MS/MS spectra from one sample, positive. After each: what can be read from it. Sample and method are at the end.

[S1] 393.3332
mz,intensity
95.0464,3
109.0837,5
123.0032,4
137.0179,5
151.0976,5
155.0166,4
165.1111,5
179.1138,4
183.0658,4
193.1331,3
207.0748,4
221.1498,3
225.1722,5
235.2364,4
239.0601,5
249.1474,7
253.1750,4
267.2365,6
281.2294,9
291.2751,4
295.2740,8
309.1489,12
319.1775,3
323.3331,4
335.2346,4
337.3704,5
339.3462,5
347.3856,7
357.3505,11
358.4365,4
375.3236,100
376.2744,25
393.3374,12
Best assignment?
Best ion formula, uncertain: C25H45O3+. A better scan would help confirm this. Observed at 2627 s.

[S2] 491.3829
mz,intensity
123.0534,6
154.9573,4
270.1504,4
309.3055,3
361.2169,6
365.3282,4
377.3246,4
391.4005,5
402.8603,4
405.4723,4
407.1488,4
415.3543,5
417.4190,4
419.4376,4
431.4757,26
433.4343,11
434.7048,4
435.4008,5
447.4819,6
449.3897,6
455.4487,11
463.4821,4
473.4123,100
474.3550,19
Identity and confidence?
Best ion formula, uncertain: C29H51N2O4+. A better scan would help confirm this. Observed at 2641 s.

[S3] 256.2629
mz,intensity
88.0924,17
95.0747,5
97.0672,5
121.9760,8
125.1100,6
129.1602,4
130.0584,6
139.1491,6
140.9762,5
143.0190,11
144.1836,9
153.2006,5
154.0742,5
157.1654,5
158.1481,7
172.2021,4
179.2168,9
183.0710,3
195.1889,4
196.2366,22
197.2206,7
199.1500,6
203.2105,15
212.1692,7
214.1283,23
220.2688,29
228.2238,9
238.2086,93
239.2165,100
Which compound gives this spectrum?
Best ion formula, uncertain: C16H34NO+. Much of the strong signal is not assigned to this ion. Observed at 2643 s.

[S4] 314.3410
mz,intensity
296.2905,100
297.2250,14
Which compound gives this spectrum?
Best ion formula, uncertain: C20H44NO+. A better scan would help confirm this. Much of the strong signal is not assigned to this ion. Observed at 2645 s.

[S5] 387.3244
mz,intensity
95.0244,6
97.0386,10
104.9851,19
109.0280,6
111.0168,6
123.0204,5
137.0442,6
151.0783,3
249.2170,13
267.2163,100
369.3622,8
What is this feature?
The ion is C26H43O2+. A better scan would help confirm this. Much of the strong signal is not assigned to this ion. Observed at 2647 s.

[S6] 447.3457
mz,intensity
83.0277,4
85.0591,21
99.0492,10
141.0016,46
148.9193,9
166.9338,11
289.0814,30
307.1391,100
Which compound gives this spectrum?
Best ion formula, uncertain: C28H47O4+. A better scan would help confirm this. Much of the strong signal is not assigned to this ion. Observed at 2650 s.

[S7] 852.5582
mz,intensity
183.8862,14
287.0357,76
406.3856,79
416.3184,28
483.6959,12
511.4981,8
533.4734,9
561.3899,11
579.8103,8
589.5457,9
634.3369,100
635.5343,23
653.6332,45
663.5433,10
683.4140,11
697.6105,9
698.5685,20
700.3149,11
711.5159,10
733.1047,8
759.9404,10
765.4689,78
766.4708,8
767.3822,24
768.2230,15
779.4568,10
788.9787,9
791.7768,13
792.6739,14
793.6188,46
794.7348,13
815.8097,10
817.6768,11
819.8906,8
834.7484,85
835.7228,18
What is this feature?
Best ion formula, uncertain: C43H83NO13P+. This ion alone may not settle the call. Much of the strong signal is not assigned to this ion. Observed at 2654 s.

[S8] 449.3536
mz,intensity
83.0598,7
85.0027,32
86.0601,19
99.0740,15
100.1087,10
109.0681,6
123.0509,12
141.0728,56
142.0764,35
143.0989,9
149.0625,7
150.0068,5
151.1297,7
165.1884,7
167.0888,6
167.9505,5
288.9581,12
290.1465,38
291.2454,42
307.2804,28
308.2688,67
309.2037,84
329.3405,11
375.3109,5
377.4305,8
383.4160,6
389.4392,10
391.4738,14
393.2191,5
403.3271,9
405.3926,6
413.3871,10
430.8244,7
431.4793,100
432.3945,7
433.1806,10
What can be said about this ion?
Small ions: 86.0601 C4H8NO+, 83.0598 C4H7N2+. No confident formula. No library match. Observed at 2661 s.

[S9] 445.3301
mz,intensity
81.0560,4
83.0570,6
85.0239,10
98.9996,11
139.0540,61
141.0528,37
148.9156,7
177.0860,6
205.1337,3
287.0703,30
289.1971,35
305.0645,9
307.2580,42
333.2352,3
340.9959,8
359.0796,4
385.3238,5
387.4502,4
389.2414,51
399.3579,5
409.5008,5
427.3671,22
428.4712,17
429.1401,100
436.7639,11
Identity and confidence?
Best ion formula, uncertain: C28H45O4+. A better scan would help confirm this. Much of the strong signal is not assigned to this ion. Observed at 2663 s.

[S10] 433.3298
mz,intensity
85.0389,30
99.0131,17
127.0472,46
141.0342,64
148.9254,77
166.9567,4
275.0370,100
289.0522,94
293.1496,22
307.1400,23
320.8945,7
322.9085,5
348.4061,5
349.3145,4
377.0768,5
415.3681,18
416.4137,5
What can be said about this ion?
Best ion formula, uncertain: C27H45O4+. A better scan would help confirm this. Much of the strong signal is not assigned to this ion. Observed at 2674 s.

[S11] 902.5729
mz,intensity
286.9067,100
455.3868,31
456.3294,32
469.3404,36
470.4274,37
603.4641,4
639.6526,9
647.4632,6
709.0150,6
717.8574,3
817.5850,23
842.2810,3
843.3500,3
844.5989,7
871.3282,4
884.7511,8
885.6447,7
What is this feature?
Best ion formula, uncertain: C47H85NO13P+. This ion alone may not settle the call. Observed at 2677 s.
Assigned peaks: 286.9067 C4O13P+ | 455.3868 C31H51O2+ | 469.3404 C26H47NO6+• | 647.4632 C35H68O8P+ | 817.5850 C44H84NO10P+•

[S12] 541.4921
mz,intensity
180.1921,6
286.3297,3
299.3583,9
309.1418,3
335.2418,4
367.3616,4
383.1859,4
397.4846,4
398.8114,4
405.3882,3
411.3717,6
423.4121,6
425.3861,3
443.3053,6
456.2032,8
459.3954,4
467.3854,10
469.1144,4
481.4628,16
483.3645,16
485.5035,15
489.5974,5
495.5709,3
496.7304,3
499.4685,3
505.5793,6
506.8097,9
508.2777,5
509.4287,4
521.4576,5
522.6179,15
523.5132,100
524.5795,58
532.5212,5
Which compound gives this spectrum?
Best ion formula, uncertain: C32H65N2O4+. A better scan would help confirm this. Observed at 2679 s.

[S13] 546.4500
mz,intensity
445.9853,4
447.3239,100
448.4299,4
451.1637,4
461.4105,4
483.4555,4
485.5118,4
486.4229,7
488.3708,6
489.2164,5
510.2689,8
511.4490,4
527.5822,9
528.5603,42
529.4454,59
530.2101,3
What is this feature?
Best ion formula, uncertain: C34H60NO4+. A better scan would help confirm this. Observed at 2685 s.

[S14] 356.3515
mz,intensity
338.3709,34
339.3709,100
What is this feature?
Best ion formula, uncertain: C22H46NO2+. Much of the strong signal is not assigned to this ion. Observed at 2695 s.

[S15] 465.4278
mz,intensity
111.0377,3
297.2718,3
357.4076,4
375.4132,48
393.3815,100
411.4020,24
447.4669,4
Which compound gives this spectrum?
Best ion formula, uncertain: C30H57O3+. This ion alone may not settle the call. Much of the strong signal is not assigned to this ion. Observed at 2703 s.

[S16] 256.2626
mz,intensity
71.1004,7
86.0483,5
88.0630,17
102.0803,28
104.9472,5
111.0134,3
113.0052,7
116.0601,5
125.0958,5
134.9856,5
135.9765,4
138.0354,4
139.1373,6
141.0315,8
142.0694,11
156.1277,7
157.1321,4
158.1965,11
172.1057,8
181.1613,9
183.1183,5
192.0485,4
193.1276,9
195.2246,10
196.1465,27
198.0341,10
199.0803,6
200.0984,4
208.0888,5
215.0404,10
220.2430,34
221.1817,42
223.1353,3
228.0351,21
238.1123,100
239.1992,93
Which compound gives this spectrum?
Best ion formula, uncertain: C16H34NO+. Much of the strong signal is not assigned to this ion. Observed at 2709 s.

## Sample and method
Organism or sample type: Homo sapiens
Mass spectrometer: LTQ Orbitrap Velos
This injection: time: 18 hours; material: Calu-3 2B4 cells; method: lipidomics, positive mode; treatment: MERS-CoV delta35 mutant infection
Data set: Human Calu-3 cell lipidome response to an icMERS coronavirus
